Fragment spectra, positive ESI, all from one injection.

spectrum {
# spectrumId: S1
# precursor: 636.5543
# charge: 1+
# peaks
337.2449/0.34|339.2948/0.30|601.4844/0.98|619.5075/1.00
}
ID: The ion is C39H74NO5+. Some main peaks are unassigned, so the spectrum may be mixed. Retention 22.5 min.

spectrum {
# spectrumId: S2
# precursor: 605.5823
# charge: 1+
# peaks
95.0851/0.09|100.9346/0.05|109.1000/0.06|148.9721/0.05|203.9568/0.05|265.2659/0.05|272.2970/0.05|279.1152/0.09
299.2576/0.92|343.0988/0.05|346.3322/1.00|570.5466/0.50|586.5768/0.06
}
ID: Losses from the precursor: H2O + NH3 to 570.5466. Small ions: 95.0851 C7H11+. Retention 22.6 min.

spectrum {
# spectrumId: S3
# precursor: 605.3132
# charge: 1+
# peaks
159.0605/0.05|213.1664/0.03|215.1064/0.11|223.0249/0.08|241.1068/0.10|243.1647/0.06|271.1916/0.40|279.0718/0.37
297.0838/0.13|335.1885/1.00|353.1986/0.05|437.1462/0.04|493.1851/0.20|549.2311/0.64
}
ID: The ion is C33H51O6P2+. A better scan would help confirm this. Retention 20.3 min.

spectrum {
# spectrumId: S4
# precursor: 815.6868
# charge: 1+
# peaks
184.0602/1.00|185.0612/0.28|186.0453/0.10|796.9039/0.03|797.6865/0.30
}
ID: Ion formula probably C47H94N2O6P+. The selected precursor is its M+2 isotope peak. Retention 23.1 min.

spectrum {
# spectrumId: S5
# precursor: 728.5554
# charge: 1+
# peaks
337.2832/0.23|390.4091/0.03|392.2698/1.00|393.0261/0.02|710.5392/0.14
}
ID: The ion is C41H79NO7P+. A better scan would help confirm this. Estimated probability 0.95. Retention 22.0 min.

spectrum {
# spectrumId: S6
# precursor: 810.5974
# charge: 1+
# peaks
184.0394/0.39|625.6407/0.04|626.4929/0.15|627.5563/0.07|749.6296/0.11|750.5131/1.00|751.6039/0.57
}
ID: Ion formula probably C46H85NO8P+. Retention 20.8 min.

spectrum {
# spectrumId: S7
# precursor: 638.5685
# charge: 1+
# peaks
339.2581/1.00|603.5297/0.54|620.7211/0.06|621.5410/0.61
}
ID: The ion is C39H76NO5+. A better scan would help confirm this. Retention 23.3 min.

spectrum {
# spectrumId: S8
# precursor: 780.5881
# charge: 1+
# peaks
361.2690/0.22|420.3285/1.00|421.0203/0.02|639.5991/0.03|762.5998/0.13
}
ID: Ion formula probably C45H83NO7P+. A better scan would help confirm this. Retention 23.0 min.

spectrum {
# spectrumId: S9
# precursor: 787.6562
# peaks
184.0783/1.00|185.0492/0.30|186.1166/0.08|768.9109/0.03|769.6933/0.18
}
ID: Ion formula probably C45H90N2O6P+. The selected precursor is its M+2 isotope peak. Retention 22.1 min.

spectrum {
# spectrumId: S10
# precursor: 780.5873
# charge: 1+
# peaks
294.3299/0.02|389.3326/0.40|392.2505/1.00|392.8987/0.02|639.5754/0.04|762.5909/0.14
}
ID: Ion C45H83NO7P+, likely [M+H]+ of C45H82NO7P; structure open. A better scan would help confirm this. Estimated probability 0.84. Retention 22.7 min.

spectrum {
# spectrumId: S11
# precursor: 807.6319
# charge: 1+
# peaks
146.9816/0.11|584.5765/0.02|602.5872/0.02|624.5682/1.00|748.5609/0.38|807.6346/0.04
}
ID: Tentatively the lipid SM 40:2;O2 (C45H89N2O6P, [M+Na]+). Estimated probability 0.51. Retention 22.3 min.
Assigned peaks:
  m/z 146.9816 C2H5NaO4P+
  m/z 748.5609 C42H80NNaO6P+
  m/z 807.6346 precursor

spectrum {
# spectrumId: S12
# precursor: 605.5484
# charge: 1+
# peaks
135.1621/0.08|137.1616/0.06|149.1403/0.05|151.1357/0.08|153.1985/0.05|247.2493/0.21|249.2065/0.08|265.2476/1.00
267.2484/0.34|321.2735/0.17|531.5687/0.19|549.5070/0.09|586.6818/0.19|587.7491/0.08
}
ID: Ion formula probably C39H73O4+. Retention 22.3 min.

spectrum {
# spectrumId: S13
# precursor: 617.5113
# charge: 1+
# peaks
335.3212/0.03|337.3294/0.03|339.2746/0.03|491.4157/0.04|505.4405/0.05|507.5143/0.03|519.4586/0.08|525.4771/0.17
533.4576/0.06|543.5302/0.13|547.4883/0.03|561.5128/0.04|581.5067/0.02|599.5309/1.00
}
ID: Ion formula probably C39H69O5+. Some main peaks are unassigned, so the spectrum may be mixed. Retention 21.3 min.

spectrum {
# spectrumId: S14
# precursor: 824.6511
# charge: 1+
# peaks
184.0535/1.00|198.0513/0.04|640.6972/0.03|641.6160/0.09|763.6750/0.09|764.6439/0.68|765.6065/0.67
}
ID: Ion formula probably C48H91NO7P+. A better scan would help confirm this. Retention 22.6 min.

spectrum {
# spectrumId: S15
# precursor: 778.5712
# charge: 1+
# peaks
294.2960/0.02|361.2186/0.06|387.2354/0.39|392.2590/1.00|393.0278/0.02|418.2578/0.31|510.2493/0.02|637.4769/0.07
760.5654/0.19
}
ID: The ion is C45H81NO7P+. Likely class: Glycerophospholipids. A better scan would help confirm this. Estimated probability 0.93. Retention 21.9 min.
Assigned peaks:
  m/z 392.2590 C26H34NO2+
  m/z 760.5654 C45H79NO6P+

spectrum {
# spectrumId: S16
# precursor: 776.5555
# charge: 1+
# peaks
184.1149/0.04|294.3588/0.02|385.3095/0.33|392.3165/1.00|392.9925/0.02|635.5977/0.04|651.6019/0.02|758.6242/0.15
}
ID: Ion formula probably C45H79NO7P+. A better scan would help confirm this. Estimated probability 0.87. Retention 21.4 min.
Assigned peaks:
  m/z 385.3095 C26H41O2+
  m/z 392.3165 C24H42NO3+

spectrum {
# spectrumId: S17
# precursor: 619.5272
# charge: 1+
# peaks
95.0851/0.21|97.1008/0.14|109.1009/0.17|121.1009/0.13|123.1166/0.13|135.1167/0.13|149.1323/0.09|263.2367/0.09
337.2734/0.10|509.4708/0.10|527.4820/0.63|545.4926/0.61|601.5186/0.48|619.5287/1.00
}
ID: Ion C39H71O5+, likely [M+H]+ of C39H70O5; structure open. Estimated probability 0.85. Retention 22.4 min.
Assigned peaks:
  m/z 95.0851 C7H11+
  m/z 97.1008 C7H13+
  m/z 109.1009 C8H13+
  m/z 121.1009 C9H13+
  m/z 123.1166 C9H15+
  m/z 135.1167 C10H15+
  m/z 149.1323 C11H17+
  m/z 263.2367 C18H31O+
  m/z 337.2734 C21H37O3+
  m/z 509.4708 C36H61O+
  m/z 527.4820 C36H63O2+
  m/z 545.4926 C36H65O3+
  m/z 601.5186 C39H69O4+
  m/z 619.5287 precursor

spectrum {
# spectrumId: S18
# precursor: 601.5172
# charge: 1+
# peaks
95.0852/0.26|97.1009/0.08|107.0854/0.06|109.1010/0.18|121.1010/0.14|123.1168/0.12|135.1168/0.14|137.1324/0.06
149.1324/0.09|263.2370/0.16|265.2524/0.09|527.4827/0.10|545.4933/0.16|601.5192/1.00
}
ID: Ion formula probably C39H69O4+. Estimated probability 0.85. Retention 22.4 min.
Assigned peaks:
  m/z 95.0852 C7H11+
  m/z 97.1009 C7H13+
  m/z 107.0854 C8H11+
  m/z 109.1010 C8H13+
  m/z 121.1010 C9H13+
  m/z 123.1168 C9H15+
  m/z 135.1168 C10H15+
  m/z 137.1324 C10H17+
  m/z 149.1324 C11H17+
  m/z 263.2370 C18H31O+
  m/z 265.2524 C18H33O+
  m/z 527.4827 C36H63O2+
  m/z 545.4933 C36H65O3+
  m/z 601.5192 precursor

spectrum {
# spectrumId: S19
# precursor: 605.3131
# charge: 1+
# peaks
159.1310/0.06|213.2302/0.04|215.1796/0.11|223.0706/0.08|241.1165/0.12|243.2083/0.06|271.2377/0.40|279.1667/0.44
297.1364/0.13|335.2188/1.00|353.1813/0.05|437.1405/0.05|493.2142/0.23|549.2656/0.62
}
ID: The ion is C33H51O6P2+. A better scan would help confirm this. Retention 20.2 min.

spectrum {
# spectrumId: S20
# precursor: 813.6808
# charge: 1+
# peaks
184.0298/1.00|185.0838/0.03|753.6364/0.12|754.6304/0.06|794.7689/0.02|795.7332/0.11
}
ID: Tentatively the lipid SM 42:2;O2 (C47H93N2O6P, [M+H]+). A better scan would help confirm this. Estimated probability 0.65. Retention 22.6 min.

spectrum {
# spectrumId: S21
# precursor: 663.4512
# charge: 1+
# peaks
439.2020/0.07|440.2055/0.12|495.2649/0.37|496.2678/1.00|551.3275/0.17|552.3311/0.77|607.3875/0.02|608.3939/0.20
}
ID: [M+H]+ of C42H63O4P, probably Tris(2,4-di-tert-butylphenyl)phosphate, CC(C)(C)c1ccc(OP(=O)(Oc2ccc(C(C)(C)C)cc2C(C)(C)C)Oc2ccc(C(C)(C)C)cc2C(C)(C)C)c(C(C)(C)C)c1. Retention 21.1 min.

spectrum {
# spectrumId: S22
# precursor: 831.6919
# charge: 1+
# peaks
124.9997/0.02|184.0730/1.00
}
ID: Ion formula probably C47H96N2O7P+. Estimated probability 0.60. Retention 22.4 min.
Assigned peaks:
  m/z 184.0730 C5H15NO4P+

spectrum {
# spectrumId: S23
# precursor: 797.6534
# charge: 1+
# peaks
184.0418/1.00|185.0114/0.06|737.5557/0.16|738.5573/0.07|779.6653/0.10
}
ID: Ion formula probably C46H90N2O6P+. A better scan would help confirm this. Some main peaks are unassigned, so the spectrum may be mixed. Retention 21.5 min.

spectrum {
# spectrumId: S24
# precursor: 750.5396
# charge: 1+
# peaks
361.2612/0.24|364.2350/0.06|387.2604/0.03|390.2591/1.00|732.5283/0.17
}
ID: Ion formula probably C43H77NO7P+. A better scan would help confirm this. Retention 20.3 min.

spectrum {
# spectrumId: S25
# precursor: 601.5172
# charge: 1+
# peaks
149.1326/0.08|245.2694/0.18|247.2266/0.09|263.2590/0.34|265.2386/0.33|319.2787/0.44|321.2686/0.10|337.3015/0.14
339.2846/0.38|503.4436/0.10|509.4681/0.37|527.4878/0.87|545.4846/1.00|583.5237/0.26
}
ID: Ion formula probably C39H69O4+. Some main peaks are unassigned, so the spectrum may be mixed. Retention 22.4 min.

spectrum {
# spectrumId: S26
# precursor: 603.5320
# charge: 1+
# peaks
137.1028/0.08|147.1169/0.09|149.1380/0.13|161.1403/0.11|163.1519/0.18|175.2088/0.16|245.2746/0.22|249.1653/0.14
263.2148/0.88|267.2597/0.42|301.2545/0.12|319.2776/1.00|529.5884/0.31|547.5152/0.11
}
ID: Ion formula probably C39H71O4+. A better scan would help confirm this. Retention 21.1 min.

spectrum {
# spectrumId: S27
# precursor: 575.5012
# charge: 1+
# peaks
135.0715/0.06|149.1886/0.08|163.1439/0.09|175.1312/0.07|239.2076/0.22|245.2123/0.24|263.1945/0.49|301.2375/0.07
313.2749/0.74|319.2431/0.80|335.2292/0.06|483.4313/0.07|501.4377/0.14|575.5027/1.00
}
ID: Ion formula probably C37H67O4+. A better scan would help confirm this. Retention 22.3 min.

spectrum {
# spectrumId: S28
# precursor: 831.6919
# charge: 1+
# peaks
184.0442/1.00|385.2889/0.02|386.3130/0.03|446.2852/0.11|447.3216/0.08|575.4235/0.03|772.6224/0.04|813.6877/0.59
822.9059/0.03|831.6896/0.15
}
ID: Ion formula probably C47H96N2O7P+. This ion alone may not settle the call. Retention 22.6 min.

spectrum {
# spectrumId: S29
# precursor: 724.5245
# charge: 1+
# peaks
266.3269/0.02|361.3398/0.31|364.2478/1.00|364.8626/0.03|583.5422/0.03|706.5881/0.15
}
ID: Ion formula probably C41H75NO7P+. A better scan would help confirm this. Estimated probability 0.84. Retention 20.2 min.
Assigned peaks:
  m/z 364.2478 C21H34NO4+

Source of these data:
Sample origin: Homo sapiens
Mass spectrometer: LTQ Velos ETD
Material: blood plasma
Method: LC-MS/MS lipidomics positive mode
Clinical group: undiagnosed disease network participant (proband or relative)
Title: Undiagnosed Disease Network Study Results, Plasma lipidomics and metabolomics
